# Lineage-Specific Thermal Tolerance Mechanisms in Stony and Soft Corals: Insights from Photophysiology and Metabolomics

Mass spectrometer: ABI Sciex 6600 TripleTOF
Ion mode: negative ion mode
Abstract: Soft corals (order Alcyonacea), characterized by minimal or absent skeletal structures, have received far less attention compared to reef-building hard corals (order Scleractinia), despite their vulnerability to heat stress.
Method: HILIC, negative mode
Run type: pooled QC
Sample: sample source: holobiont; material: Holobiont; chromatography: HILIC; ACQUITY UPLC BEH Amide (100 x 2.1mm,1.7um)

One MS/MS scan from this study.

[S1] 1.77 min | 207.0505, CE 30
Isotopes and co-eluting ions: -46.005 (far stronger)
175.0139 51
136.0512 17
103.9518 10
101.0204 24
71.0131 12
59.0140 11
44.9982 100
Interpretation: Ion formula probably C7H11O7-. Confidence 0.75.
Annotated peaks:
  44.9982 CHO2-
  59.0140 C2H3O2-
  71.0131 C3H3O2-
